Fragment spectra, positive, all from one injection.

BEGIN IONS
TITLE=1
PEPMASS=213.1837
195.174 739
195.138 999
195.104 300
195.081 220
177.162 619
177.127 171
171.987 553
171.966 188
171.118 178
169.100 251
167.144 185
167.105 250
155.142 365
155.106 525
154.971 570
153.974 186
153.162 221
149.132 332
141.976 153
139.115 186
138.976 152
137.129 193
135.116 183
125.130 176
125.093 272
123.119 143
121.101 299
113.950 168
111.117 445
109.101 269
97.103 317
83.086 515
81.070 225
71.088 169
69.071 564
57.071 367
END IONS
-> Mass differences fit H2O to 195.174, 2 H2O to 177.162, C2H6O to 167.144, C2H4O2 to 153.162. By mass alone: 111.117 C8H15+, 83.086 C6H11+, 69.071 C5H9+. Formula: undetermined. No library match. tR 1310 s.

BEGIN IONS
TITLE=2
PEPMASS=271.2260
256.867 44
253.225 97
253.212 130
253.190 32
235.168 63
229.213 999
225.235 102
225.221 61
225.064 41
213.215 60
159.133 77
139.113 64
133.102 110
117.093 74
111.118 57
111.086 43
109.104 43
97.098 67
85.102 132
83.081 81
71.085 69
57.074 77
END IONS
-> By mass alone: 117.093 C6H13O2+, 111.118 C8H15+, 85.102 C6H13+, 71.085 C5H11+. Formula: undetermined. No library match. tR 1311 s.

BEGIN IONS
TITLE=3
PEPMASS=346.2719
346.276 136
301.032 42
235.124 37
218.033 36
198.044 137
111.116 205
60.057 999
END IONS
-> By mass alone: 111.116 C8H15+. Ranked ion formulas (unconfirmed): C22H36NO2+ (score 0.38, explains 60%). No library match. tR 1332 s.

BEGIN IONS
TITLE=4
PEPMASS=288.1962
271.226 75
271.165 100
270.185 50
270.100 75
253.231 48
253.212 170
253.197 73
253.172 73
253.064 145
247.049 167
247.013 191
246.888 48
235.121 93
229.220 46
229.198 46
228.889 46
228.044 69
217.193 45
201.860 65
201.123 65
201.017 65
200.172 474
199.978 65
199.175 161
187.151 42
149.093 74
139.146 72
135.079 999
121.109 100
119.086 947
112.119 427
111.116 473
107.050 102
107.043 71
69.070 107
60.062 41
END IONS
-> By mass alone: 111.116 C8H15+, 69.070 C5H9+. Formula: undetermined. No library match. tR 1410 s.

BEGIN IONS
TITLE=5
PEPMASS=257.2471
257.250 999 C16H33O2+ (precursor)
240.158 15
240.090 23
215.881 58
215.195 102
199.205 21 C13H27O+ loss of C3H6O
187.167 27
163.142 25
163.076 25
157.127 25
145.122 253 C8H17O2+
143.089 24
141.103 12
139.150 88 C10H19+
135.115 12
133.111 17
125.141 22
121.101 22 C9H13+
117.097 11
117.088 21
113.138 11
113.132 21 C8H17+
111.079 26 C7H11O+
103.079 25
103.069 15
89.061 16
85.103 32 C6H13+
83.102 9
83.085 27 C6H11+
81.070 13 C6H9+
71.086 68 C5H11+
57.071 52 C4H9+
55.057 11
END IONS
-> C16H33O2+; most likely C16H32O2 as [M+H]+. No structure assigned. Class: Fatty Acyls. (p = 0.86). tR 1439 s.
Possible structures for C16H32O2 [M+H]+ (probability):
0.33 Octyl octanoate, CCCCCCCCOC(=O)CCCCCCC
0.07 Methyl pentadecanoate, CCCCCCCCCCCCCCC(=O)OC
0.04 6-methylheptyl octanoate, CCCCCCCC(=O)OCCCCCC(C)C
0.56 something else

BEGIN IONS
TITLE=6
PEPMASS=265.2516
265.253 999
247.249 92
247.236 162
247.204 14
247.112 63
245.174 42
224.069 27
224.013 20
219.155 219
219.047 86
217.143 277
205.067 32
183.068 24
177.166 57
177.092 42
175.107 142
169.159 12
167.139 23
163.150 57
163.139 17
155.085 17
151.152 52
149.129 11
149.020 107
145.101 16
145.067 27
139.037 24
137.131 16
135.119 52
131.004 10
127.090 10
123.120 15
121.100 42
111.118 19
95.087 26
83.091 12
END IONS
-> Best ion formula, uncertain: C18H33O+. This ion alone may not settle the call. tR 1464 s.

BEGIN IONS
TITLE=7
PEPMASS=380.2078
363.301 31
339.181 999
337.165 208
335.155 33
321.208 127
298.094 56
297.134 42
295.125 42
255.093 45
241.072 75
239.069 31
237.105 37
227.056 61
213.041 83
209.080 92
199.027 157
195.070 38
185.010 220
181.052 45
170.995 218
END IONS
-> Reads as iron adduct ion (FeC16H38NO5+). (p = 0.63). tR 1465 s.

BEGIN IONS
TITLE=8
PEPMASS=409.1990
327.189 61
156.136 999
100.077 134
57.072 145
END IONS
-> Formula: undetermined. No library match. tR 1510 s.

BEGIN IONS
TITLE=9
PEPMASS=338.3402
338.341 999 C22H44NO+ (precursor)
321.313 201 C22H41O+ loss of NH3
320.280 12
303.306 116 C22H39+ loss of H2O + NH3
297.037 8
296.296 8
281.050 102
268.262 31 C17H34NO+ loss of C5H10
254.242 10
247.242 22
240.231 24 C15H30NO+ loss of C7H14
239.161 65
226.214 13 C14H28NO+
223.207 8 C15H27O+
212.204 14
205.210 9
198.181 11
195.174 13 C13H23O+
177.165 12 C13H21+
170.154 11 C10H20NO+
163.151 9
153.126 15
149.132 36 C11H17+
142.125 15
139.114 8
135.120 18
125.137 20
125.096 11 C8H13O+
123.118 16 C9H15+
114.089 14
111.119 15
97.101 23 C7H13+
95.085 12 C7H11+
83.085 11 C6H11+
71.086 13 C5H11+
60.057 41
END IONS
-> Tentatively the lipid FA 22:1 amide (C22H43NO, [M+H]+). (p = 0.63). tR 1527 s.

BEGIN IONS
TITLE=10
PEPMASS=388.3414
371.317 279 C22H43O4+ loss of NH3
371.106 231
371.085 129
370.196 54
355.112 100
355.069 992
355.044 73
300.292 49 C18H38NO2+ loss of C4H8O2
298.105 61
282.056 83
281.068 71
266.999 248
259.204 45
259.190 284 C14H27O4+
241.173 258
149.040 43
147.064 536 C6H11O4+
129.053 999 C6H9O3+
111.045 134 C6H7O2+
102.090 43
101.060 71 C5H9O2+
73.053 33
71.090 80
57.071 48 C4H9+
END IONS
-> Tentatively Di(2-ethylhexyl) adipate, CCCCC(CC)COC(=O)CCCCC(=O)OCC(CC)CCCC (C22H42O4, [M+NH4]+). Class: Fatty Acyls. (p = 0.58). tR 1566 s.
Possible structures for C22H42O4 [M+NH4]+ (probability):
0.58 Di(2-ethylhexyl) adipate, CCCCC(CC)COC(=O)CCCCC(=O)OCC(CC)CCCC
0.10 Dioctyl adipate, CCCCCCCCOC(=O)CCCCC(=O)OCCCCCCCC
0.32 something else

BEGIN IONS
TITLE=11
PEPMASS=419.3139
419.311 54
293.173 34
275.155 33
167.035 110 C8H7O4+
149.022 999 C8H5O3+
127.151 155
113.058 42 C6H9O2+
107.050 51 C7H7O+
85.102 220 C6H13+
71.086 254 C5H11+
57.073 96
END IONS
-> Likely Diisononyl phthalate, CC(C)CCCCCCOC(=O)c1ccccc1C(=O)OCCCCCCC(C)C or a close isomer (C26H42O4, [M+H]+). Class: Benzene and substituted derivatives. (p = 0.75). tR 1611 s.
Possible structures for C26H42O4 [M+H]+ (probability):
0.75 Diisononyl phthalate, CC(C)CCCCCCOC(=O)c1ccccc1C(=O)OCCCCCCC(C)C
0.08 Bis(3,5,5-trimethylhexyl) phthalate, CC(CCOC(=O)c1ccccc1C(=O)OCCC(C)CC(C)(C)C)CC(C)(C)C
0.17 something else

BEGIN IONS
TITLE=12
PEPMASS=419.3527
167.074 51
149.060 865 C9H9O2+
121.063 168 C8H9O+
107.049 999 C7H7O+
71.087 59 C5H11+
END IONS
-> Tentatively octadecyl 3-(4-hydroxyphenyl)propanoate, CCCCCCCCCCCCCCCCCCOC(=O)CCc1ccc(O)cc1 or a related isomer (C27H46O3, [M+H]+). (p = 0.52). tR 1754 s.
Possible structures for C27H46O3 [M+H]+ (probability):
0.42 octadecyl 3-(4-hydroxyphenyl)propanoate, CCCCCCCCCCCCCCCCCCOC(=O)CCc1ccc(O)cc1
0.58 something else

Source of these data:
Mass spectrometer: TripleTOF 5600
This injection: run type: blank; method: TripleTOF 5600+ positive, Phenyl-Hexyl nanoLC
Project: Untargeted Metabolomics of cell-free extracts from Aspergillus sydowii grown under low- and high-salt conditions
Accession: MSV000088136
